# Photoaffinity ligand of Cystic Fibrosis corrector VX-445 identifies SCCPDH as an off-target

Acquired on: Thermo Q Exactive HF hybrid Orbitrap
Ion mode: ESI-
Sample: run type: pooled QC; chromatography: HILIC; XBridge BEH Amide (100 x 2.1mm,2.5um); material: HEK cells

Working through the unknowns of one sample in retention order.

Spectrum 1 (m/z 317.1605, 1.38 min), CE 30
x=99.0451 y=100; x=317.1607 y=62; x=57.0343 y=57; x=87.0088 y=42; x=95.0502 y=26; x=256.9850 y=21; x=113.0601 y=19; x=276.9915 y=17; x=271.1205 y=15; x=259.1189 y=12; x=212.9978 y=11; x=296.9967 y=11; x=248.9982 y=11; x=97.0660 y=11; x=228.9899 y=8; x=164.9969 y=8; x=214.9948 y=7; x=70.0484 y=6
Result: Tentative formulas, best first: C15H25O7- (score 0.75, explains 60%). If C15H25O7-: assigned ions: 271.1205 C13H19O6-, 259.1189 C12H19O6-, 113.0601 C6H9O2-, 99.0451 C5H7O2-, 97.0660 C6H9O-, 95.0502 C6H7O-, 87.0088 C3H3O3-, 57.0343 C3H5O-. The spectrum may be mixed.

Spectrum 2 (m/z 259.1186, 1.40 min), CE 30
x=259.1191 y=100 precursor; x=87.0088 y=94 C3H3O3-; x=59.0136 y=80 C2H3O2-; x=174.9983 y=34; x=154.9925 y=33; x=238.9940 y=24; x=192.9891 y=20; x=111.0809 y=18 C7H11O-; x=221.8431 y=18; x=145.0496 y=16 C6H9O4-; x=57.0344 y=15 C3H5O-; x=215.0389 y=13; x=73.0294 y=12 C3H5O2-; x=88.9701 y=9
Result: Best ion formula, uncertain: C12H19O6-. The spectrum may be mixed.

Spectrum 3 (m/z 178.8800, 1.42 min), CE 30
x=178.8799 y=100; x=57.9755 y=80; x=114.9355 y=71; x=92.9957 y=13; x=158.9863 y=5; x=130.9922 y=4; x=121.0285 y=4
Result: Likely inorganic or metal-containing ion.

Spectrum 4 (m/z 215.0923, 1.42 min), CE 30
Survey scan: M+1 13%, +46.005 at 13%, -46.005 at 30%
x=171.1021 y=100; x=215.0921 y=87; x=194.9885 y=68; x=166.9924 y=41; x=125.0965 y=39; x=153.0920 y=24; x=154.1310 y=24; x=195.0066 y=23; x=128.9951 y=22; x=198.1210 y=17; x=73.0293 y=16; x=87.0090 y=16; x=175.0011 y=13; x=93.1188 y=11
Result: Composition C10H15O5-; not identified further.

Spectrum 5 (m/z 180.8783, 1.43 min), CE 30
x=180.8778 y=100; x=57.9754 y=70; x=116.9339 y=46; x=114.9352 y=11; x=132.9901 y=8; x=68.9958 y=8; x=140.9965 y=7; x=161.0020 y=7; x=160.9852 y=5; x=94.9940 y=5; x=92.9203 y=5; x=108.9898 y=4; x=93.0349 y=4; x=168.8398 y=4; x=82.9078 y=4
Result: Likely inorganic or metal-containing ion.

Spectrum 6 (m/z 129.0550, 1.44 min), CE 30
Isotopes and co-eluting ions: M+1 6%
x=111.0445 y=100 C6H7O2- (loss of H2O); x=129.0550 y=100 precursor; x=56.2555 y=73
Result: Likely formula C6H10O3 ([M-H]-, ion C6H9O3-). A better scan would help confirm this.
Structure candidates for C6H10O3 [M-H]-, most likely first: 2-Oxohexanoic acid, CCCCC(=O)C(=O)O, p=0.21; none of these, p=0.79

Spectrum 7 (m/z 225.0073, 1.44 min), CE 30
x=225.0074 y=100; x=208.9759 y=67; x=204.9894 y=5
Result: Tentative formulas, best first: C6H9O7S- (score 0.32, explains 60%).

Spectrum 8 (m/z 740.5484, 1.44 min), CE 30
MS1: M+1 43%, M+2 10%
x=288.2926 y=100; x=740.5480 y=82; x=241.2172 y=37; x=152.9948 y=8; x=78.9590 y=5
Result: Tentative formulas, best first: C38H79NO10P- (score 0.35, explains 90%).

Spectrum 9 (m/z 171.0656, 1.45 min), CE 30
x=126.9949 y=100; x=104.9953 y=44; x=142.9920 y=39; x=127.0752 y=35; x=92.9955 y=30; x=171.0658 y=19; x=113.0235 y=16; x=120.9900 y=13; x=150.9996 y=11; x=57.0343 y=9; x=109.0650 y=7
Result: Neutral losses: CO2 to 127.0752. The spectrum may be mixed.

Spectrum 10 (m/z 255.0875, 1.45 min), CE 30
x=255.0884 y=100 precursor; x=184.0006 y=52; x=167.1077 y=34 C10H15O2- (loss of C2O4); x=211.0976 y=31 C11H15O4- (loss of CO2); x=214.9932 y=30; x=110.0371 y=19; x=170.9873 y=18; x=235.0005 y=17; x=194.9864 y=14; x=183.1386 y=12; x=169.0858 y=9 C9H13O3- (loss of C3H2O3); x=60.9797 y=7
Result: Likely formula C12H16O6 ([M-H]-, ion C12H15O6-). The spectrum may be mixed.
Structure candidates for C12H16O6 [M-H]-, most likely first: Viridicatic acid, CCCCCC(=O)C1=C(O)C(CC(=O)O)OC1=O, p=0.21; Threo-Telfairic acid, CCC(=CC=CC(C(=O)O)C(C)C(=O)O)C(=O)O, p=0.05; none of these, p=0.74

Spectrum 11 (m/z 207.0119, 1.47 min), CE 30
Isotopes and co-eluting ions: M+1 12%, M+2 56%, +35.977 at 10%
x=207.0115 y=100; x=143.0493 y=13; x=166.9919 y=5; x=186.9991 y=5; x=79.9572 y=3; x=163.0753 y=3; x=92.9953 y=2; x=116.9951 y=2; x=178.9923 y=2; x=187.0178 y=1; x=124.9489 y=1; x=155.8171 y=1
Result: Likely formula C10H8O3S ([M-H]-, ion C10H7O3S-).

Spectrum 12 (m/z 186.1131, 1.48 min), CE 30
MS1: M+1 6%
x=125.0965 y=100 C8H13O- (loss of CH3NO2); x=186.1133 y=71 precursor; x=166.9922 y=12; x=97.0658 y=10 C6H9O- (loss of C3H7NO2); x=149.0713 y=5; x=118.9705 y=5; x=72.9966 y=4
Result: Likely formula C9H17NO3 ([M-H]-, ion C9H16NO3-).

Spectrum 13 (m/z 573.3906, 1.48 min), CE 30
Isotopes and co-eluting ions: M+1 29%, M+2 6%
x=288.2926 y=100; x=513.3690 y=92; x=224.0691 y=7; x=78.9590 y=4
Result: Neutral losses: C2H4O2 to 513.3690. Tentative formulas, best first: C31H58O7P- (score 0.64, explains 94%); C33H53N2O6- (score 0.16, explains 88%). Top candidate: [M-H]- of C31H59O7P.

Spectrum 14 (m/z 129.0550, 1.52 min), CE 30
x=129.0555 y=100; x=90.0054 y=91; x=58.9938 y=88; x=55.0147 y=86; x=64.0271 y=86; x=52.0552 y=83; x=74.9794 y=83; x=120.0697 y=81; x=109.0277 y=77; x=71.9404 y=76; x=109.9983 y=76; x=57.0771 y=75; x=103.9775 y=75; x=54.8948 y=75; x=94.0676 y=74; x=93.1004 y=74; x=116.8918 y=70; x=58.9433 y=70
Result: Composition C6H9O3-; not identified further. A better scan would help confirm this. Some main peaks are unassigned, so the spectrum may be mixed.

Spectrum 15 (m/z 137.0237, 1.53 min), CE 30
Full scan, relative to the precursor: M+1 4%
x=93.0345 y=100 C6H5O- (loss of CO2); x=137.0238 y=16 precursor; x=102.9809 y=3
Result: Likely formula C7H6O3 ([M-H]-, ion C7H5O3-).
Structure candidates for C7H6O3 [M-H]-, most likely first: Salicylic acid, O=C(O)c1ccccc1O, p=0.32; 4-Hydroxybenzoic acid, O=C(O)c1ccc(O)cc1, p=0.04; 3-hydroxybenzoic acid, O=C(O)c1cccc(O)c1, p=0.03; none of these, p=0.61

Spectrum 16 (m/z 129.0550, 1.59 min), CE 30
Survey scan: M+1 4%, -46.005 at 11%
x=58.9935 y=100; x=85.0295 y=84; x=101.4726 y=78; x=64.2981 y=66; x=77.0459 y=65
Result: Best ion formula, uncertain: C6H9O3-. Some main peaks are unassigned, so the spectrum may be mixed.

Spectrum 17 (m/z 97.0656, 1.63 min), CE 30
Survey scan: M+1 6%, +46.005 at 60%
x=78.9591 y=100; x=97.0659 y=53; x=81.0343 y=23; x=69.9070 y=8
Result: Best ion formula, uncertain: C6H9O-.

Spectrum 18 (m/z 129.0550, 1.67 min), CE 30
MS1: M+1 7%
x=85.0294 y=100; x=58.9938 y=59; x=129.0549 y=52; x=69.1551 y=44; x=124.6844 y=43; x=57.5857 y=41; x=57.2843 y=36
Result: Composition C6H9O3-; not identified further. A better scan would help confirm this. Some main peaks are unassigned, so the spectrum may be mixed.

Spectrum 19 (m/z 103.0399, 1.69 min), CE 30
x=73.0295 y=100 C3H5O2- (loss of CH2O); x=55.0187 y=5 C3H3O- (loss of CH4O2); x=103.0399 y=4 precursor; x=71.1274 y=3; x=62.2849 y=3
Result: Composition C4H7O3-; not identified further. A better scan would help confirm this.

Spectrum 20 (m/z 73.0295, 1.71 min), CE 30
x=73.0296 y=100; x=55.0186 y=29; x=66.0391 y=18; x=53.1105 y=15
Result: Composition C3H5O2-; not identified further. A better scan would help confirm this.

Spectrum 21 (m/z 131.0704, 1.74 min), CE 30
x=87.0451 y=100 C4H7O2- (loss of C2H4O); x=85.0660 y=16 C5H9O- (loss of CH2O2); x=69.0345 y=10 C4H5O- (loss of C2H6O2); x=131.0704 y=7 precursor; x=113.0235 y=6
Result: Composition C6H11O3-; not identified further. A better scan would help confirm this. The spectrum may be mixed.

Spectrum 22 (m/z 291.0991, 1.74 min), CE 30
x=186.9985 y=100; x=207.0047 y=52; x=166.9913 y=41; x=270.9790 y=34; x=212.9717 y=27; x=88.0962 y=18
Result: Best ion formula, uncertain: C14H15N2O5-. Another ion of the same compound would help confirm this. Some main peaks are unassigned, so the spectrum may be mixed. The spectrum may be mixed.

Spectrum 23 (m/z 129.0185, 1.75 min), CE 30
x=85.0293 y=100 C4H5O2- (loss of CO2); x=79.4751 y=18; x=96.6660 y=18; x=64.1288 y=17; x=61.0921 y=17; x=53.6185 y=16; x=75.5541 y=14
Result: Likely formula C5H6O4 ([M-H]-, ion C5H5O4-). A better scan would help confirm this. The spectrum may be mixed.
Structure candidates for C5H6O4 [M-H]-, most likely first: Itaconic acid, C=C(CC(=O)O)C(=O)O, p=0.11; none of these, p=0.89

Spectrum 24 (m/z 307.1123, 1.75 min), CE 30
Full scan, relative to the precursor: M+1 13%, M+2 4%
x=229.1346 y=100 C14H17N2O- (loss of CH2O2S); x=98.0245 y=39 C4H4NO2-; x=266.9859 y=32; x=233.0916 y=27 C12H13N2O3- (loss of C3H6S); x=91.0554 y=20 C7H7-; x=286.9927 y=14; x=216.9901 y=12; x=134.0607 y=10 C8H8NO-; x=212.1821 y=8; x=307.1158 y=8; x=115.0505 y=7 C4H7N2O2-; x=263.0237 y=6
Result: Tentatively benzylpenilloic acid, CC1(C)SC(CNC(=O)Cc2ccccc2)NC1C(=O)O (C15H20N2O3S, [M-H]-).
Structure candidates for C15H20N2O3S [M-H]-, most likely first: benzylpenilloic acid, CC1(C)SC(CNC(=O)Cc2ccccc2)NC1C(=O)O, p=0.69; none of these, p=0.31

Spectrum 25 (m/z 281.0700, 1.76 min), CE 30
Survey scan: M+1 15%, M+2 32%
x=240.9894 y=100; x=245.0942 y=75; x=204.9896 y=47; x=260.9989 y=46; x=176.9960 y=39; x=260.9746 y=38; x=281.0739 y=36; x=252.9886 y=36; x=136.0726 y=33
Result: Best ion formula, uncertain: C13H14ClN2O3-. Another ion of the same compound would help confirm this. Some main peaks are unassigned, so the spectrum may be mixed.
